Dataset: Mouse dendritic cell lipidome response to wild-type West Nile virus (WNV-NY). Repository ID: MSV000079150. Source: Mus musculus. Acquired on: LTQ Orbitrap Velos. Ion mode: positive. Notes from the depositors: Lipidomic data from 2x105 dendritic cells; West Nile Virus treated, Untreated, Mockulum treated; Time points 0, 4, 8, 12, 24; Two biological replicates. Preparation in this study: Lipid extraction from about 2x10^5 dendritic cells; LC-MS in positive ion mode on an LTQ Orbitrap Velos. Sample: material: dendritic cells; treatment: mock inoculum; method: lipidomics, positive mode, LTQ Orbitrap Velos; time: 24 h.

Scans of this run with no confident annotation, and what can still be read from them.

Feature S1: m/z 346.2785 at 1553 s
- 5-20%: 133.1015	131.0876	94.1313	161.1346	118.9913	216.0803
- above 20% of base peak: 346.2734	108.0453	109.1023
Small ions: 131.0876 C10H11+, 109.1023 C8H13+. No confident formula. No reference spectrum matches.

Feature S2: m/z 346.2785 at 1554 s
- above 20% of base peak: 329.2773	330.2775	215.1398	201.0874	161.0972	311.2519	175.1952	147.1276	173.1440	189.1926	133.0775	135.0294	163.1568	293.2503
Small ions: 163.1568 C6H19N4O+, 133.0775 C8H9N2+. No confident formula. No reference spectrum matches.

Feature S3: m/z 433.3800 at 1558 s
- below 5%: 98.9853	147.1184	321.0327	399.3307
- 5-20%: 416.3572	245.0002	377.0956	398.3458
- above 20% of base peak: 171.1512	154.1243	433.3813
Formula candidates: C25H50N2NaO2+ (score 0.17, explains 66%). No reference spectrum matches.

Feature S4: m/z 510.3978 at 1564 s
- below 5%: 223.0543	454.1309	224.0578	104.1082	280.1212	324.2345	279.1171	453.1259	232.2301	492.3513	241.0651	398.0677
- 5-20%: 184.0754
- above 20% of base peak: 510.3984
Peaks explained: 324.2345 C15H35NO4P+, 232.2301 C13H30NO2+, 184.0754 C5H15NO4P+, 104.1082 C5H14NO+. Likely formula C26H56NO6P ([M+H]+, ion C26H57NO6P+).

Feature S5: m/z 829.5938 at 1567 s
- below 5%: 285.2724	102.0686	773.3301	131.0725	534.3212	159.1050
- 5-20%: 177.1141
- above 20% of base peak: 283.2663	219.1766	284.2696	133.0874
Fragments: 283.2663 C18H35O2+, 219.1766 C15H23O+. Tentatively CCCCCCCCCCCCCCCC(=O)OCCOCCOCCOCCOCCOCCOCCOCCOCCOCCOCCOCCOCCO or a related isomer (C42H84O15, [M+H]+). Confidence 0.59.
Candidates for C42H84O15 [M+H]+, with the chance of each: CCCCCCCCCCCCCCCC(=O)OCCOCCOCCOCCOCCOCCOCCOCCOCCOCCOCCOCCOCCO: 59% | not listed: 41%

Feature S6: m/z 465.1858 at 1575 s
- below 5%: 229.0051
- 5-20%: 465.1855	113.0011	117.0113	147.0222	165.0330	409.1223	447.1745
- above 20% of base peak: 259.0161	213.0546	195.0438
Formula candidates: C20H35O8P2+ (score 0.18, explains 100%). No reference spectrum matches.

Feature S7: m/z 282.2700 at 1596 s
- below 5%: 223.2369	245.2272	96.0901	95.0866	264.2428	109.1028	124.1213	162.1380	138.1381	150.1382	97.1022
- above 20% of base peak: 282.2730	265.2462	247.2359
No confident formula. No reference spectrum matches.

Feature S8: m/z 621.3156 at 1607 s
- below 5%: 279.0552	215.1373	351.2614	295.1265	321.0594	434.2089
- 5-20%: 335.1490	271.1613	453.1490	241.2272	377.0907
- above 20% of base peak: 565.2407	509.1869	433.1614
The ion is C33H51O7P2+. This scan alone may not settle the call. Much of the strong signal is not assigned to this ion.

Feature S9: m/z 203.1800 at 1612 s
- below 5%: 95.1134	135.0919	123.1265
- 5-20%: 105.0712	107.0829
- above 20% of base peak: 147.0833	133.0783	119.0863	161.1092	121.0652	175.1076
The ion is C15H23+. This scan alone may not settle the call. Much of the strong signal is not assigned to this ion.

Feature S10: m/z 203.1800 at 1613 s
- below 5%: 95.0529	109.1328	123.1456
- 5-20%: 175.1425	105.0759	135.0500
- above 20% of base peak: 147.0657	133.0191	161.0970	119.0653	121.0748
The ion is C15H23+. This scan alone may not settle the call. Much of the strong signal is not assigned to this ion.

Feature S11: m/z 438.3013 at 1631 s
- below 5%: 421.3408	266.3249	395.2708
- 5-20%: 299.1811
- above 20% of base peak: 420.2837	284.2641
The ion is C21H45NO6P+. This scan alone may not settle the call.

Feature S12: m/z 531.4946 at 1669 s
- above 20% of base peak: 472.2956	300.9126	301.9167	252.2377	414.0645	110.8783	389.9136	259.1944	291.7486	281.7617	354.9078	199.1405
Ion formula probably C34H63N2O2+. This scan alone may not settle the call.

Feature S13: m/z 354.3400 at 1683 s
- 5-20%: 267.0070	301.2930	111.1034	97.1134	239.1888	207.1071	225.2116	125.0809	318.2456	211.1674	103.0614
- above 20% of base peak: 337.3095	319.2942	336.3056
Ion formula probably C22H44NO2+.

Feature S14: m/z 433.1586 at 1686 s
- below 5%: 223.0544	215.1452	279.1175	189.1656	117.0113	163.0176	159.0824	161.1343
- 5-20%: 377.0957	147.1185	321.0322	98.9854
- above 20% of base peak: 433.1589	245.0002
Losses from the precursor: C4H8 to 377.0957. Small ions: 161.1343 C12H17+, 147.1185 C11H15+. Formula candidates: C19H31O7P2+ (score 0.12, explains 97%). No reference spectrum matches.

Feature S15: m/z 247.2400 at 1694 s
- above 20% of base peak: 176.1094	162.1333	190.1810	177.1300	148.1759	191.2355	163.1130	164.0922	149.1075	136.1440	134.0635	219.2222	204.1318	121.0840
No confident formula. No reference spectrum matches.

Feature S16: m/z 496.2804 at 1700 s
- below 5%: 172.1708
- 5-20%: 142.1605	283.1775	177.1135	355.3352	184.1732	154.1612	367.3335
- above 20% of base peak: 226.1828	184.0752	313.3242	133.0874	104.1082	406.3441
Small ions: 154.1612 C10H20N+, 142.1605 C9H20N+, 133.0874 C6H13O3+, 104.1082 C5H14NO+. Often a marker: 133.0874 (polyethylene glycol unit), 104.1082 (choline); isomers are possible. No confident formula. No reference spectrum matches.

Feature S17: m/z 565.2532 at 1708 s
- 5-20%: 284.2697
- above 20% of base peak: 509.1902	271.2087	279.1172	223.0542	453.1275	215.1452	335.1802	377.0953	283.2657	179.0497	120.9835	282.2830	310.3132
Losses from the precursor: C4H8 to 509.1902. Main product ions: 509.1902 C25H35O7P2+, 279.1172 C15H20O3P+, 271.2087 C19H27O+, 223.0542 C11H12O3P+. Ion formula probably C29H43O7P2+. Confidence 0.58.

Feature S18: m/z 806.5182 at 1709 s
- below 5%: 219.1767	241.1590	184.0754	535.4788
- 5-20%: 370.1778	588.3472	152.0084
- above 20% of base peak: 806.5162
Assigned ions: 588.3472 C33H47N3NaO5+, 370.1778 C18H25N3NaO4+, 241.1590 C15H22NaO+, 219.1767 C15H23O+, 184.0754 C10H11NNaO+, 152.0084 C3H3N3NaO3+. Tentatively CC(C)Cc1cc(Cn2c(=O)n(Cc3cc(CC(C)C)c(O)c(C(C)(C)C)c3)c(=O)n(Cc3cc(CC(C)C)c(O)c(C(C)(C)C)c3)c2=O)cc(C(C)(C)C)c1O or a related isomer (C48H69N3O6, [M+Na]+). Class: Benzene and substituted derivatives. Confidence 0.51.
Candidates for C48H69N3O6 [M+Na]+, with the chance of each: Irganox 3114, CC(C)(C)c1cc(Cn2c(=O)n(Cc3cc(C(C)(C)C)c(O)c(C(C)(C)C)c3)c(=O)n(Cc3cc(C(C)(C)C)c(O)c(C(C)(C)C)c3)c2=O)cc(C(C)(C)C)c1O: 30% | CC(C)Cc1cc(Cn2c(=O)n(Cc3cc(CC(C)C)c(O)c(C(C)(C)C)c3)c(=O)n(Cc3cc(CC(C)C)c(O)c(C(C)(C)C)c3)c2=O)cc(C(C)(C)C)c1O: 3% | not listed: 67%

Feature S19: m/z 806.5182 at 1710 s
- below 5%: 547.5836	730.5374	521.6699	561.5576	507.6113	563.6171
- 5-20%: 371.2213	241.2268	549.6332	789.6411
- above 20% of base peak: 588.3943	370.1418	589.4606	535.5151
Likely formula C48H69N3O6 ([M+Na]+, ion C48H69N3NaO6+). Class: Benzene and substituted derivatives. This scan alone may not settle the call. Confidence 0.75.
Candidates for C48H69N3O6 [M+Na]+, with the chance of each: Irganox 3114, CC(C)(C)c1cc(Cn2c(=O)n(Cc3cc(C(C)(C)C)c(O)c(C(C)(C)C)c3)c(=O)n(Cc3cc(C(C)(C)C)c(O)c(C(C)(C)C)c3)c2=O)cc(C(C)(C)C)c1O: 30% | not listed: 70%

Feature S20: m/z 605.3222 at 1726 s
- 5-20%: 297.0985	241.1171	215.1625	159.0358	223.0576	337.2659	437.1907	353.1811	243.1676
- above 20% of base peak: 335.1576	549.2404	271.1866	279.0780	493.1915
Likely Bis (2,4-di-tert-butylphenyl) pentaerythritol diphosphite, CC(C)(C)c1ccc(OP2OCC3(CO2)COP(Oc2ccc(C(C)(C)C)cc2C(C)(C)C)OC3)c(C(C)(C)C)c1 (C33H50O6P2, [M+H]+). Class: Benzene and substituted derivatives. This scan alone may not settle the call. Confidence 0.73.
Candidates for C33H50O6P2 [M+H]+, with the chance of each: Bis (2,4-di-tert-butylphenyl) pentaerythritol diphosphite, CC(C)(C)c1ccc(OP2OCC3(CO2)COP(Oc2ccc(C(C)(C)C)cc2C(C)(C)C)OC3)c(C(C)(C)C)c1: 73% | not listed: 27%

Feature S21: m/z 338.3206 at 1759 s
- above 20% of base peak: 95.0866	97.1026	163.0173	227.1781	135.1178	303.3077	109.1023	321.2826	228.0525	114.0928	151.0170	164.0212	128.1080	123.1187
Small ions: 135.1178 C10H15+, 114.0928 C6H12NO+, 109.1023 C8H13+, 97.1026 C7H13+, 95.0866 C7H11+. No confident formula. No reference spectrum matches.

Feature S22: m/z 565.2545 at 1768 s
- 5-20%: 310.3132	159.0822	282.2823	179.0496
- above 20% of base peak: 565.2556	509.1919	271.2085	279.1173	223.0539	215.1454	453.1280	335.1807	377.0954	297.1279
Losses from the precursor: C4H8 to 509.1919. Assigned ions: 509.1919 C25H35O7P2+, 453.1280 C21H27O7P2+, 279.1173 C15H20O3P+, 271.2085 C19H27O+, 223.0539 C11H12O3P+, 215.1454 C15H19O+. Ion formula probably C29H43O7P2+. Confidence 0.58.

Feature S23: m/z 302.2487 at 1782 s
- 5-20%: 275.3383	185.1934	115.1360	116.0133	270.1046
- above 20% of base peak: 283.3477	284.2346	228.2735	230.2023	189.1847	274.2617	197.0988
The ion is C18H33NNaO+. Another ion of the same compound would help confirm this.

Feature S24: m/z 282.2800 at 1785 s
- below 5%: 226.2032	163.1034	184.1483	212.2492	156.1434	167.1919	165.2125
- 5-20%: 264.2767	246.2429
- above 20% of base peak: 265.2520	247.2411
Ion formula probably C18H36NO+. This scan alone may not settle the call.

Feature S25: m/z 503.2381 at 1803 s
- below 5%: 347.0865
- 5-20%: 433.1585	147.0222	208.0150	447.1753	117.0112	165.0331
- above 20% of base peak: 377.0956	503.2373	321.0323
Formula candidates: C24H41O7P2+ (score 0.27, explains 95%). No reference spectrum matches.

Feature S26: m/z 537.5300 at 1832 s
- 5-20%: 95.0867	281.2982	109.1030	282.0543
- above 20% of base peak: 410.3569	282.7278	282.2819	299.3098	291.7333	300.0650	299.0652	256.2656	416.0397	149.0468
Small ions: 109.1030 C8H13+, 95.0867 C7H11+. No confident formula. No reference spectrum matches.

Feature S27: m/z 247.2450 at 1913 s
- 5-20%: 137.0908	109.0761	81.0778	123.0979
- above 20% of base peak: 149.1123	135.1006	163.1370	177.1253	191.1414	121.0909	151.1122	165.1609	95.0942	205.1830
The ion is C18H31+. This scan alone may not settle the call. Much of the strong signal is not assigned to this ion.

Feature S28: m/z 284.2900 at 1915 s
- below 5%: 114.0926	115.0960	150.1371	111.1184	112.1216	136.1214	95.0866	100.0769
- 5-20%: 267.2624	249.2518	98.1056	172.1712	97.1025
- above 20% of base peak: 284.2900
No confident formula. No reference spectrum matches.

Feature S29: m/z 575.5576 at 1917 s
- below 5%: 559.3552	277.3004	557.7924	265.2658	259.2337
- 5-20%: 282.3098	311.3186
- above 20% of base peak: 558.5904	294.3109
The ion is C37H71N2O2+. This scan alone may not settle the call. Much of the strong signal is not assigned to this ion.
